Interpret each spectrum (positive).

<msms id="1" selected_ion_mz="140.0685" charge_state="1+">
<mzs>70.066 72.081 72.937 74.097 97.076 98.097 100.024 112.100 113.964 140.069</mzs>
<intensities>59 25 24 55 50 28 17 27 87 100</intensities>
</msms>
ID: Low-mass fragments fit 72.081 C4H10N+, 70.066 C4H8N+. It comes off at 139 s.

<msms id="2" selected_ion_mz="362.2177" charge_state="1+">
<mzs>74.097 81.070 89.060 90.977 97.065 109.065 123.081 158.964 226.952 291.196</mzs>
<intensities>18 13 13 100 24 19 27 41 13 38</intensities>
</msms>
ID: Best ion formula, uncertain: C17H32NO7+. This spectrum alone may not be enough to confirm it. Some main peaks are unassigned, so the spectrum may be mixed. It comes off at 177 s.

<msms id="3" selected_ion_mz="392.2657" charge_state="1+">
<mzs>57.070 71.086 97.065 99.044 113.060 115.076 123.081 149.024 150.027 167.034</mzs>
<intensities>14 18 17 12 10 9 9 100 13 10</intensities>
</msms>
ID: Likely formula C19H34O7 ([M+NH4]+, ion C19H38NO7+). (p = 0.85). It comes off at 190 s.
Assigned peaks: 57.070 C4H9+; 71.086 C5H11+; 97.065 C6H9O+; 99.044 C5H7O2+; 113.060 C6H9O2+; 115.076 C6H11O2+; 123.081 C8H11O+; 149.024 C8H5O3+; 167.034 C8H7O4+

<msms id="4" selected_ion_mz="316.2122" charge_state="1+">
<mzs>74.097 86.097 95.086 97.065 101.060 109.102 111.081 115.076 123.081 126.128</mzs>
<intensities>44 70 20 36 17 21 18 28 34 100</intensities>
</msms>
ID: Best ion formula, uncertain: C16H30NO5+. (p = 0.87). It comes off at 208 s.
Assigned peaks: 74.097 C4H12N+; 86.097 C5H12N+; 95.086 C7H11+; 97.065 C6H9O+; 101.060 C5H9O2+; 109.102 C8H13+; 111.081 C7H11O+; 115.076 C6H11O2+; 123.081 C8H11O+; 126.128 C8H16N+
Possible structures (probability): Artemether, COC1OC2OC3(C)CCC4C(C)CCC(C1C)C24OO3 as [M+NH4]+ (0.25); C=C1CC(C(O)C(=O)NC(CCCC)OCO)OC(C)C1C as [M+H]+ (0.04); something else (0.71)

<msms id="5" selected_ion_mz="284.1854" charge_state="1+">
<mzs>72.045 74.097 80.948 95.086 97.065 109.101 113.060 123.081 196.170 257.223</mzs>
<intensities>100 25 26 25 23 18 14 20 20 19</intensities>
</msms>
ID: Best ion formula, uncertain: C15H26NO4+. This ion alone may not settle the call. (p = 0.68). It comes off at 217 s.
Assigned peaks: 72.045 C3H6NO+; 74.097 C4H12N+; 95.086 C7H11+; 97.065 C6H9O+; 109.101 C8H13+; 113.060 C6H9O2+; 123.081 C8H11O+; 196.170 C12H22NO+ (C3H4O3 lost)

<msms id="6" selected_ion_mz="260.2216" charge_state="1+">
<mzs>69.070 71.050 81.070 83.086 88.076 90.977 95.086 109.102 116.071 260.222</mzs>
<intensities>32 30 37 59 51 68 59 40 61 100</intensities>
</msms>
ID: Low-mass fragments fit 116.071 C5H10NO2+, 88.076 C4H10NO+, 83.086 C6H11+, 71.050 C4H7O+, 69.070 C5H9+. It comes off at 233 s.

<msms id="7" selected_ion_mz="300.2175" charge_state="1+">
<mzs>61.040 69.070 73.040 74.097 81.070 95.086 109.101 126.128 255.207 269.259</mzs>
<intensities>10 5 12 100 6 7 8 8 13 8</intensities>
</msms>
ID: Best ion formula, uncertain: C16H30NO4+. (p = 0.84). It comes off at 248 s.
Assigned peaks: 69.070 C5H9+; 74.097 C4H12N+; 81.070 C6H9+; 95.086 C7H11+; 109.101 C8H13+; 126.128 C8H16N+

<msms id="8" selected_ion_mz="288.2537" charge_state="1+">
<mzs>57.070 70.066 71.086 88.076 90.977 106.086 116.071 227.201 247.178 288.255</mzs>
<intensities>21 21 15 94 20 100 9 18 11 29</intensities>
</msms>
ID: Best ion formula, uncertain: C16H34NO3+. This spectrum alone may not be enough to confirm it. (p = 0.81). It comes off at 265 s.
Assigned peaks: 57.070 C4H9+; 70.066 C4H8N+; 71.086 C5H11+; 88.076 C4H10NO+; 106.086 C4H12NO2+; 116.071 C5H10NO2+; 227.201 C14H27O2+ (C2H7NO lost); 288.255 C16H34NO3+ (precursor)
Possible structures for C16H33NO3 [M+H]+ (probability): Lauryl diethanolamide, CCCCCCCCCCCC(=O)N(CCO)CCO (0.39); something else (0.61)

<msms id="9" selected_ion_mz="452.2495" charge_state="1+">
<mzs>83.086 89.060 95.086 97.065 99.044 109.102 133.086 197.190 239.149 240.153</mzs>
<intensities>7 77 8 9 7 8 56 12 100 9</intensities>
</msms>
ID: Formula candidates: C20H38NO10+ (96% of fragment height). Top candidate: [M+NH4]+ of C20H34O10. If C20H38NO10+: main product ions: 239.149 C10H23O6+, 197.190 C13H25O+, 133.086 C6H13O3+, 109.102 C8H13+, 99.044 C5H7O2+, 97.065 C6H9O+, 95.086 C7H11+, 89.060 C4H9O2+, 83.086 C6H11+. It comes off at 286 s.

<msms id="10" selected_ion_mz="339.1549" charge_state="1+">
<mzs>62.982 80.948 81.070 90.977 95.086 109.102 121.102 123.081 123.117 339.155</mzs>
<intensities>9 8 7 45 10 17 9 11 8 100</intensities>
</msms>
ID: Best ion formula, uncertain: C16H23N2O6+. This spectrum alone may not be enough to confirm it. (p = 0.55). It comes off at 288 s.
Assigned peaks: 81.070 C6H9+; 95.086 C7H11+; 109.102 C8H13+; 121.102 C9H13+; 123.081 C8H11O+; 123.117 C9H15+; 339.155 C16H23N2O6+ (precursor)

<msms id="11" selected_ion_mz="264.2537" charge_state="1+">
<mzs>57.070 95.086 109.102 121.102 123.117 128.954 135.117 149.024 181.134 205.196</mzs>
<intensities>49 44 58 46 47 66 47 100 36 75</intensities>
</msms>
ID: Low-mass fragments fit 57.070 C4H9+. It comes off at 300 s.

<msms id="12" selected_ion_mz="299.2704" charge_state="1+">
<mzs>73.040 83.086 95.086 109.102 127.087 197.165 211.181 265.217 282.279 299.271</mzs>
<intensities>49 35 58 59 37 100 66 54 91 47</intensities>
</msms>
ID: Low-mass fragments fit 127.087 C6H11N2O+, 109.102 C8H13+, 95.086 C7H11+, 83.086 C6H11+, 73.040 C2H5N2O+. It comes off at 306 s.

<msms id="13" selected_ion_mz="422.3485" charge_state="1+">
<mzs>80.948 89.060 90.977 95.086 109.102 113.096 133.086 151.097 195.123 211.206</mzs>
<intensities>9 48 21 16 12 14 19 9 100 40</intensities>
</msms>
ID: Likely formula C22H44O6 ([M+NH4]+, ion C22H48NO6+). (p = 0.90). It comes off at 310 s.
Assigned peaks: 95.086 C7H11+; 109.102 C8H13+; 113.096 C7H13O+; 151.097 C6H15O4+; 195.123 C8H19O5+; 211.206 C14H27O+

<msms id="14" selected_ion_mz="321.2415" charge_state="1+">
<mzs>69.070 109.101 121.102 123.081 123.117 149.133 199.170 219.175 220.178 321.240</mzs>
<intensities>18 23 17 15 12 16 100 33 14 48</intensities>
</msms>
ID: Likely formula C18H34O3 ([M+Na]+, ion C18H34NaO3+). (p = 0.72). It comes off at 311 s.
Assigned peaks: 69.070 C5H9+; 109.101 C8H13+; 121.102 C9H13+; 123.081 C8H11O+; 123.117 C9H15+; 149.133 C11H17+; 199.170 C12H23O2+; 219.175 C15H23O+; 321.240 C18H34NaO3+ (precursor)

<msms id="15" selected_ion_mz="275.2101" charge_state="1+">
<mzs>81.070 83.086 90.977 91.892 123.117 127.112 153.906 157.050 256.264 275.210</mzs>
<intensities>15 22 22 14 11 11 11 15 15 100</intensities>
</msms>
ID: Likely formula C15H28N2O ([M+Na]+, ion C15H28N2NaO+). This ion alone may not settle the call. (p = 0.74). It comes off at 317 s.
Assigned peaks: 81.070 C6H9+; 83.086 C6H11+; 123.117 C9H15+; 127.112 C8H15O+; 275.210 C15H28N2NaO+ (precursor)

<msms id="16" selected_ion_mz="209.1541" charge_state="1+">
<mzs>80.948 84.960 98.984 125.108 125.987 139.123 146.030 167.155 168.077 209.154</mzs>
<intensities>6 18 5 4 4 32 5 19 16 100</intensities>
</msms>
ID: Best ion formula, uncertain: C13H21O2+. This spectrum alone may not be enough to confirm it. It comes off at 323 s.

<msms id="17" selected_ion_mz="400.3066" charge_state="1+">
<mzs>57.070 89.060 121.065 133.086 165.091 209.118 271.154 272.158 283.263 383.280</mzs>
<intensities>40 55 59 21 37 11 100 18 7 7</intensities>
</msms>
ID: [M+NH4]+ of C22H38O5, probably Triton X-45(n=4), CC(C)(C)CC(C)(C)c1ccc(OCCOCCOCCOCCO)cc1. (p = 0.78). It comes off at 333 s.
Assigned peaks: 57.070 C4H9+; 121.065 C8H9O+; 165.091 C10H13O2+; 209.118 C12H17O3+; 271.154 C14H23O5+; 283.263 C18H35O2+; 383.280 C22H39O5+ (NH3 lost)
Possible structures for C22H38O5 [M+NH4]+ (probability): Triton X-45(n=4), CC(C)(C)CC(C)(C)c1ccc(OCCOCCOCCOCCO)cc1 (0.78); something else (0.22)

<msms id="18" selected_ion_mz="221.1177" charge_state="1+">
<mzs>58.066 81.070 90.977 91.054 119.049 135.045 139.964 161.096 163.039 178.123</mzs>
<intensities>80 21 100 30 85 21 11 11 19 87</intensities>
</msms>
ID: Likely formula C13H16O3 ([M+H]+, ion C13H17O3+). Some main peaks are unassigned, so the spectrum may be mixed. It comes off at 333 s.

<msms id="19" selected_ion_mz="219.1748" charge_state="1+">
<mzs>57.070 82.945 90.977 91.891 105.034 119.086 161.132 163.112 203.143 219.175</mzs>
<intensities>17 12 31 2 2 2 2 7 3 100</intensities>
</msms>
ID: Best ion formula, uncertain: C15H23O+. It comes off at 339 s.

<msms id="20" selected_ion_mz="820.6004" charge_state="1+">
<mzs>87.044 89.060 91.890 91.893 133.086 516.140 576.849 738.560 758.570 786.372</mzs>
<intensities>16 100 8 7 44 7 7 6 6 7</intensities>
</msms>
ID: Best ion formula, uncertain: C40H86NO15+. (p = 0.53). It comes off at 348 s.
Assigned peaks: 87.044 C4H7O2+; 89.060 C4H9O2+; 133.086 C6H13O3+

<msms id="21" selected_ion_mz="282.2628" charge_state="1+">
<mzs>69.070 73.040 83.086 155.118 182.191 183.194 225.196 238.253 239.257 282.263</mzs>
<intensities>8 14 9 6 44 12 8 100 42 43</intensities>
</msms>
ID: Likely formula C17H32N2O ([M+H]+, ion C17H33N2O+). What was isolated is the M+1 isotope of that ion. (p = 0.71). It comes off at 350 s.

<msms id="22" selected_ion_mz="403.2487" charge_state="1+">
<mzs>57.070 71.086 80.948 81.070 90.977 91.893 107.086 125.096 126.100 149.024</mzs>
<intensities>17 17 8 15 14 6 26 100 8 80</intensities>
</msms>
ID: Likely formula C24H34O5 ([M+H]+, ion C24H35O5+). (p = 0.84). It comes off at 357 s.
Assigned peaks: 57.070 C4H9+; 71.086 C5H11+; 81.070 C6H9+; 107.086 C8H11+; 125.096 C8H13O+; 149.024 C8H5O3+

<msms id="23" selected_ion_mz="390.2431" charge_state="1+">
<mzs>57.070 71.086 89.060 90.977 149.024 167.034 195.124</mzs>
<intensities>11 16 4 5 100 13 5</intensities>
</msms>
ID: Low-mass fragments fit 71.086 C5H11+, 57.070 C4H9+. Formula candidates: C18H36N3O4S+ (59% of fragment height). It comes off at 357 s.

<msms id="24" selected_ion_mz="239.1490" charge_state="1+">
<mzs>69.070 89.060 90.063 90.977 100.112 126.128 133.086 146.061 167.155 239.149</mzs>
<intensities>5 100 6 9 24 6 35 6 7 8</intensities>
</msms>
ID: Best ion formula, uncertain: C10H23O6+. May be an in-source fragment. (p = 0.83). It comes off at 358 s.
Assigned peaks: 69.070 C5H9+; 89.060 C4H9O2+; 133.086 C6H13O3+; 239.149 C10H23O6+ (precursor)

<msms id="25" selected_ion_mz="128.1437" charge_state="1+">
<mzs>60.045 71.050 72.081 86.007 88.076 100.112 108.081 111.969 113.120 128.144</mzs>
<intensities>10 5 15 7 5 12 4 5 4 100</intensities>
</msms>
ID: Likely formula C8H17N ([M+H]+, ion C8H18N+). It comes off at 367 s.

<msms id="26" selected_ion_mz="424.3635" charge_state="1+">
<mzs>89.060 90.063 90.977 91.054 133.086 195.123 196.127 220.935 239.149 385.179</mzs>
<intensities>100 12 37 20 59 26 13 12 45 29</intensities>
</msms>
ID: [M+NH4]+ of C22H46O6; probably Laureth-5, CCCCCCCCCCCCOCCOCCOCCOCCOCCO or a near isomer. (p = 0.74). It comes off at 378 s.
Assigned peaks: 91.054 C7H7+; 195.123 C8H19O5+; 239.149 C10H23O6+
Possible structures for C22H46O6 [M+NH4]+ (probability): Laureth-5, CCCCCCCCCCCCOCCOCCOCCOCCOCCO (0.47); CCCCCCCCCCC(C)OCCOCCOCCOCCOCCO (0.17); CCCCCCCCCC(CC)OCCOCCOCCOCCOCCO (0.09); CCCCCCCC(CCCC)OCCOCCOCCOCCOCCO (0.04); something else (0.23)

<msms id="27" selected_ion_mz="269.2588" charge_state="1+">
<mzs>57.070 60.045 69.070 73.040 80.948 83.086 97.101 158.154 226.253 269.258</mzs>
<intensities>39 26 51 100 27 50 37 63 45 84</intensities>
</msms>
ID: Best ion formula, uncertain: C16H33N2O+. (p = 0.62). It comes off at 387 s.
Assigned peaks: 57.070 C4H9+; 60.045 C2H6NO+; 69.070 C5H9+; 73.040 C2H5N2O+; 83.086 C6H11+; 97.101 C7H13+; 158.154 C9H20NO+; 226.253 C15H32N+ (HNCO lost); 269.258 C16H33N2O+ (precursor)

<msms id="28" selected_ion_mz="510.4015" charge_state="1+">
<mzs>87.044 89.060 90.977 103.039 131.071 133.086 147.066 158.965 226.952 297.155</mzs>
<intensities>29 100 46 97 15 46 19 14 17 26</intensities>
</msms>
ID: Likely formula C26H52O8 ([M+NH4]+, ion C26H56NO8+). A better scan would help confirm this. (p = 0.89). It comes off at 394 s.
Assigned peaks: 87.044 C4H7O2+; 89.060 C4H9O2+; 103.039 C4H7O3+; 131.071 C6H11O3+; 133.086 C6H13O3+; 147.066 C6H11O4+; 297.155 C12H25O8+
Possible structures for C26H52O8 [M+NH4]+ (probability): CCCCCCCCCCCCCCOCCOCCOCCOCCOCCOCC(=O)O (0.10); something else (0.90)

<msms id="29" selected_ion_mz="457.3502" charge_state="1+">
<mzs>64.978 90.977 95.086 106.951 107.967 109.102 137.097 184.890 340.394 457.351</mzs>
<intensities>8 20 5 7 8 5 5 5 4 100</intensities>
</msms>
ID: The ion is C24H50NaO6+. This ion alone may not settle the call. It comes off at 398 s.

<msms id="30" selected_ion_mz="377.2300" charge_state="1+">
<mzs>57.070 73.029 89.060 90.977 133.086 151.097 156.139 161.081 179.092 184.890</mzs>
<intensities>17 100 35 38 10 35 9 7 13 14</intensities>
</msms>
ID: Low-mass fragments fit 161.081 C7H13O4+, 156.139 C9H18NO+, 151.097 C6H15O4+, 133.086 C6H13O3+, 89.060 C4H9O2+, 73.029 C3H5O2+, 57.070 C4H9+. It comes off at 411 s.

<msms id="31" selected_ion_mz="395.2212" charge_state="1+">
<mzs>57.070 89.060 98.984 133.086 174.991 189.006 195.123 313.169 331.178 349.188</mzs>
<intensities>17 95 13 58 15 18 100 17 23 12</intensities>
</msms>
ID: Low-mass fragments fit 133.086 C6H13O3+, 89.060 C4H9O2+, 57.070 C4H9+. It comes off at 419 s.

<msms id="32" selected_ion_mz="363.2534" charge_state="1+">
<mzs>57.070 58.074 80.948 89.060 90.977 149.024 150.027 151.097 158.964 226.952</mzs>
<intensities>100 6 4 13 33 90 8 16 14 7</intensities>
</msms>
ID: [M+H]+ of C22H34O4; a weak lead is Diheptyl phthalate, CCCCCCCOC(=O)c1ccccc1C(=O)OCCCCCCC or something close to it. (p = 0.55). It comes off at 430 s.
Assigned peaks: 57.070 C4H9+; 149.024 C8H5O3+; 151.097 C6H15O4+

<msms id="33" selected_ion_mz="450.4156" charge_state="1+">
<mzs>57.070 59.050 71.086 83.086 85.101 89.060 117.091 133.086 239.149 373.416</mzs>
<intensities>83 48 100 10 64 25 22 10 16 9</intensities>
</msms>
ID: Likely formula C25H52O5 ([M+NH4]+, ion C25H56NO5+). (p = 0.89). It comes off at 450 s.
Assigned peaks: 57.070 C4H9+; 59.050 C3H7O+; 71.086 C5H11+; 83.086 C6H11+; 85.101 C6H13+; 117.091 C6H13O2+
Possible structures for C25H52O5 [M+NH4]+ (probability): CCCCCCCCCCCCCOCC(C)OCC(C)OCC(C)OCC(C)O (in silico) (0.19); something else (0.81)

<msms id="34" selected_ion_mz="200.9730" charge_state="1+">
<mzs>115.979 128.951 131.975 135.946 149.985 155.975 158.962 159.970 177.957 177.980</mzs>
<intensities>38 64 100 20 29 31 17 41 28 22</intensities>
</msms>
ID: Probably not a sample metabolite as such: iron adduct ion, FeC5H7NO4+. (p = 0.97). It comes off at 547 s.

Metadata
Acquired on: Q Exactive
Study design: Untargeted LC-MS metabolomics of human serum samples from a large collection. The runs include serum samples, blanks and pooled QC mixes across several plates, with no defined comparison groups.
Run type: blank
Data set: U19 T1000 Serum Untargeted Metabolomics
Keywords: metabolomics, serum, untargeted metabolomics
